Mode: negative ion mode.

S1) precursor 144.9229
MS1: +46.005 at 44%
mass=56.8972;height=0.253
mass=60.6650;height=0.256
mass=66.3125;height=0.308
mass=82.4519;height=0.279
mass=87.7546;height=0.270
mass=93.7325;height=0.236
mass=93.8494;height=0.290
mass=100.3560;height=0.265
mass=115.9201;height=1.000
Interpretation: Reads as inorganic or metal-containing ion. This scan alone may not settle the call. Confidence 0.78. Retention time: 7.2 min. Collision energy 30.

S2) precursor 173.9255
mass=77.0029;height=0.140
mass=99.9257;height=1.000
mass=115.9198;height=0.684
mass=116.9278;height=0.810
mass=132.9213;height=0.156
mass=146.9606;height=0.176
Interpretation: Reads as metal adduct ion. Confidence 0.86. Retention time: 6.9 min. Collision energy 30.

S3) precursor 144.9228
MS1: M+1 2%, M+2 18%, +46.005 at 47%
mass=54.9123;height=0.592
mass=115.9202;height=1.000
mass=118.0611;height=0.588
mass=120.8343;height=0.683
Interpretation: Reads as inorganic or metal-containing ion. Confidence 0.65. Retention time: 6.7 min. Collision energy 30.

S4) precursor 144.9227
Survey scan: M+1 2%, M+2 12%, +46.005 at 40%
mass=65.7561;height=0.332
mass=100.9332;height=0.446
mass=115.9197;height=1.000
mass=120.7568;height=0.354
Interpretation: Reads as inorganic or metal-containing ion. This scan alone may not settle the call. Confidence 0.77. Retention time: 6.4 min. Collision energy 30.

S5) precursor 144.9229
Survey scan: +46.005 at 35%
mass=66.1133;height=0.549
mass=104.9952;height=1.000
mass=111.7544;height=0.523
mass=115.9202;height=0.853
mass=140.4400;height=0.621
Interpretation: Reads as inorganic or metal-containing ion. This scan alone may not settle the call. Confidence 0.77. Retention time: 7.4 min. Collision energy 30.

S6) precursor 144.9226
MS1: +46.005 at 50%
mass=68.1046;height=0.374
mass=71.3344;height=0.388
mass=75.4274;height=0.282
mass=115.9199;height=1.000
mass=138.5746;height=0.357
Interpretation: Reads as inorganic or metal-containing ion. This scan alone may not settle the call. Confidence 0.78. Retention time: 6.5 min. Collision energy 30.

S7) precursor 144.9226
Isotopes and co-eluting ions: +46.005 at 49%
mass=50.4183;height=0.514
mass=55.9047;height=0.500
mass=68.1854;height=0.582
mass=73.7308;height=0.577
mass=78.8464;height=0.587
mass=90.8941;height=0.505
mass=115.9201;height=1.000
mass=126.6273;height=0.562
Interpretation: Reads as inorganic or metal-containing ion. This scan alone may not settle the call. Confidence 0.75. Retention time: 6.3 min. Collision energy 30.

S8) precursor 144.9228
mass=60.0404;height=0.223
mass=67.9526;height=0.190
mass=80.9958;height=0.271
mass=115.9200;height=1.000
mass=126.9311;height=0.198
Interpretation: Reads as inorganic or metal-containing ion. Confidence 0.65. Retention time: 7.0 min. Collision energy 30.

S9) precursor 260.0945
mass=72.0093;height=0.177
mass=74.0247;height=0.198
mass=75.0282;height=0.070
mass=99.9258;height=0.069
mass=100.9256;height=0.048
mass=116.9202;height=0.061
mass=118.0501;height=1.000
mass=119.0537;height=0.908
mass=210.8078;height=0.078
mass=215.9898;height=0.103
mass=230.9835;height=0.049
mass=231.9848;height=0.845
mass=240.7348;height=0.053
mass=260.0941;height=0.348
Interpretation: No confident match or formula. The spectrum may be mixed. Retention time: 7.3 min. Collision energy 30.

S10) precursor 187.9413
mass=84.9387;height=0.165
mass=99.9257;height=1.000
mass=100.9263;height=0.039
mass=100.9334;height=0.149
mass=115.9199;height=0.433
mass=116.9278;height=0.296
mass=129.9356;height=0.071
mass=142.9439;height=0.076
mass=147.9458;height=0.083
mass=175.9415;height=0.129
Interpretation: Reads as inorganic or metal-containing ion. Confidence 0.80. Retention time: 7.0 min. Collision energy 30.

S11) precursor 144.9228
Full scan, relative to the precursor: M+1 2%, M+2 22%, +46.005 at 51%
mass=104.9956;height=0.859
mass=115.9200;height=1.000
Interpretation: Reads as inorganic or metal-containing ion. This scan alone may not settle the call. Confidence 0.78. Retention time: 6.5 min. Collision energy 30.

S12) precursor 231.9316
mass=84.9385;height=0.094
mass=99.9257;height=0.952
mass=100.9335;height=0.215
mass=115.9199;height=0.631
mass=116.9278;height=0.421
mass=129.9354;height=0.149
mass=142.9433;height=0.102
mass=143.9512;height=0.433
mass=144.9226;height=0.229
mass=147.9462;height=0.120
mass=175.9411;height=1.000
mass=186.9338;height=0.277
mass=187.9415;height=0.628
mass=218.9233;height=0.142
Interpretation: Reads as inorganic or metal-containing ion. Confidence 0.80. Retention time: 7.1 min. Collision energy 30.

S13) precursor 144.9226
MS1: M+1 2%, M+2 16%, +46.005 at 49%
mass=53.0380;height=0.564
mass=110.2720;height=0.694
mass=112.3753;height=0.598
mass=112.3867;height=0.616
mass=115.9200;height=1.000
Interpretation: Reads as inorganic or metal-containing ion. This scan alone may not settle the call. Confidence 0.78. Retention time: 6.7 min. Collision energy 30.

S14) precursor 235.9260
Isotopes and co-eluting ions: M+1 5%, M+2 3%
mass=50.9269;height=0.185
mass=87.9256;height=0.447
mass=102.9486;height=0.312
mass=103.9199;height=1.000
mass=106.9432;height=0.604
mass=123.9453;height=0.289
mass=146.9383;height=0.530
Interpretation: Reads as inorganic or metal-containing ion. Confidence 0.80. Retention time: 6.3 min. Collision energy 30.

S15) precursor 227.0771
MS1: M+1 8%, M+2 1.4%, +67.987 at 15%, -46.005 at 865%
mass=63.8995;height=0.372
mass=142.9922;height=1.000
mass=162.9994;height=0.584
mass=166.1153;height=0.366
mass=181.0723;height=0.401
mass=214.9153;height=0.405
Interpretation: The ion is C7H15O8-. This scan alone may not settle the call. Much of the strong signal is not assigned to this ion. Retention time: 6.3 min. Collision energy 30.

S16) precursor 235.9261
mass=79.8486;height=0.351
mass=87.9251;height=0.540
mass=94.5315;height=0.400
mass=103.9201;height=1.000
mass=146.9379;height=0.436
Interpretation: Reads as inorganic or metal-containing ion. Confidence 0.80. Retention time: 7.4 min. Collision energy 30.

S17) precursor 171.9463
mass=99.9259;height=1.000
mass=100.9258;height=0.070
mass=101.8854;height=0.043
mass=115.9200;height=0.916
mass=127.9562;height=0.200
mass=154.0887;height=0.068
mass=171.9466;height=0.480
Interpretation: Reads as inorganic or metal-containing ion. Confidence 0.80. Retention time: 6.9 min. Collision energy 30.

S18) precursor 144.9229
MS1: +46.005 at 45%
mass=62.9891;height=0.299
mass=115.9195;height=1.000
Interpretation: Reads as inorganic or metal-containing ion. This scan alone may not settle the call. Confidence 0.76. Retention time: 6.3 min. Collision energy 30.

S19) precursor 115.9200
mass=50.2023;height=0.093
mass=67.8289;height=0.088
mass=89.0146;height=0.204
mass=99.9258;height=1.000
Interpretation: Reads as inorganic or metal-containing ion. This scan alone may not settle the call. Confidence 0.78. Retention time: 7.3 min. Collision energy 30.

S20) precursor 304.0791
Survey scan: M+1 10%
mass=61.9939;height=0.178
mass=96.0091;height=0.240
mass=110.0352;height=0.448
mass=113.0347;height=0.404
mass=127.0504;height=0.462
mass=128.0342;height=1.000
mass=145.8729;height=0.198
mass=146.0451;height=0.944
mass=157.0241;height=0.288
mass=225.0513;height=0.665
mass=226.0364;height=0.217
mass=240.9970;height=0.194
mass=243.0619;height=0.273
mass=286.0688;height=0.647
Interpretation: Likely formula C10H15N3O8 ([M-H]-, ion C10H14N3O8-). Confidence 0.82. Retention time: 7.4 min. Collision energy 30.
Ranked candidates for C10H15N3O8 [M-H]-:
- 0.17 NC(=O)NC(CC(=O)O)C(=O)NC(CCC(=O)O)C(=O)O (in silico)
- 0.83 none of these
Fragment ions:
- 286.0688 = C10H12N3O7-
- 243.0619 = C9H11N2O6-
- 226.0364 = C9H8NO6-
- 225.0513 = C9H9N2O5-
- 157.0241 = C5H5N2O4-
- 146.0451 = C5H8NO4-
- 128.0342 = C5H6NO3-
- 127.0504 = C5H7N2O2-
- 113.0347 = C4H5N2O2-
- 110.0352 = C4H4N3O-
- 96.0091 = C4H2NO2-

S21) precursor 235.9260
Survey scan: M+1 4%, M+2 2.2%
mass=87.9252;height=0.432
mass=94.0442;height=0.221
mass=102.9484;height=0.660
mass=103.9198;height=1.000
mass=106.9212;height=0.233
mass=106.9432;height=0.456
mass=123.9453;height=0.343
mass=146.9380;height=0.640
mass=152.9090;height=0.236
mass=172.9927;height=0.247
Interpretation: Reads as inorganic or metal-containing ion. Confidence 0.80. Retention time: 6.6 min. Collision energy 30.

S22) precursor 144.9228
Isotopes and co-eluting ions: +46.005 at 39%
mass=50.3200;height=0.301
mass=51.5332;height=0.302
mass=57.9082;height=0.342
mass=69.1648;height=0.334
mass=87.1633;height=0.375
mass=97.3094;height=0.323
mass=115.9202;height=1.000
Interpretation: Reads as inorganic or metal-containing ion. This scan alone may not settle the call. Confidence 0.78. Retention time: 7.2 min. Collision energy 30.

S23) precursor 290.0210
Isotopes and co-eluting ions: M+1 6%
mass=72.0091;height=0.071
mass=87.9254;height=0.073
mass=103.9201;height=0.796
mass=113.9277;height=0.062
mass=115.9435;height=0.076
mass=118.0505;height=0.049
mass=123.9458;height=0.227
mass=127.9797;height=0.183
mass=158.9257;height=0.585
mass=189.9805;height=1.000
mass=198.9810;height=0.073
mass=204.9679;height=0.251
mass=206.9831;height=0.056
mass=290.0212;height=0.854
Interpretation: Reads as inorganic or metal-containing ion. Confidence 0.80. Retention time: 7.3 min. Collision energy 30.

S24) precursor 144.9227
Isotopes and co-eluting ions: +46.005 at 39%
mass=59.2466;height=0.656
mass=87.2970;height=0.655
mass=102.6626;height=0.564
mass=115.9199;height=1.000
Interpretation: Reads as inorganic or metal-containing ion. This scan alone may not settle the call. Confidence 0.78. Retention time: 7.1 min. Collision energy 30.

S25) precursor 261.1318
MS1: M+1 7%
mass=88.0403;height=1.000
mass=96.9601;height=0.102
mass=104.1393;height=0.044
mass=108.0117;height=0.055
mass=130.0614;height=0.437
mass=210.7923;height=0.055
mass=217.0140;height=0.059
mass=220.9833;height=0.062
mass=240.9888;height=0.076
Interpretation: Unknown. Retention time: 7.0 min. Collision energy 30.

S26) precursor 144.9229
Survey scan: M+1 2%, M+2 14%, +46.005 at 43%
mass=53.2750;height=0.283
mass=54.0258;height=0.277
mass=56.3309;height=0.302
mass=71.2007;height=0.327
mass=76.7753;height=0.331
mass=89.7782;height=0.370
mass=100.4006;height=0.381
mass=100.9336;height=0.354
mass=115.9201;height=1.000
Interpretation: Reads as inorganic or metal-containing ion. This scan alone may not settle the call. Confidence 0.78. Retention time: 6.6 min. Collision energy 30.

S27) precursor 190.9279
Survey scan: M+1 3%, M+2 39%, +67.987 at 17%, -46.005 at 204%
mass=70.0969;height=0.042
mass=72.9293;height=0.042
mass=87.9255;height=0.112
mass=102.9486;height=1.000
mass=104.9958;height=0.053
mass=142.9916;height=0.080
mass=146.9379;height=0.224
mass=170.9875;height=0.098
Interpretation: Reads as inorganic or metal-containing ion. Confidence 0.80. Retention time: 6.7 min. Collision energy 30.

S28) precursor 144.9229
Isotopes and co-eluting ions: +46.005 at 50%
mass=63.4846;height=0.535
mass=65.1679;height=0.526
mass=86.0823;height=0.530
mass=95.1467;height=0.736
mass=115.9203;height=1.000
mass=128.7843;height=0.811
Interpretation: Reads as inorganic or metal-containing ion. This scan alone may not settle the call. Confidence 0.77. Retention time: 6.9 min. Collision energy 30.

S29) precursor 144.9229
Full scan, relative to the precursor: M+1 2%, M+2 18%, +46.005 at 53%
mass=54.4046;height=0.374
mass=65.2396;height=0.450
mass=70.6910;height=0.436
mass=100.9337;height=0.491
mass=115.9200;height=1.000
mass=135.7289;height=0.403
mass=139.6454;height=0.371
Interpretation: Reads as inorganic or metal-containing ion. This scan alone may not settle the call. Confidence 0.77. Retention time: 6.8 min. Collision energy 30.

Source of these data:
Mass spectrometer: Thermo Q Exactive HF hybrid Orbitrap
Run type: pooled QC
Sample: chromatography: HILIC; XBridge BEH Amide (100 x 2.1mm,2.5um); material: HEK cells
Study: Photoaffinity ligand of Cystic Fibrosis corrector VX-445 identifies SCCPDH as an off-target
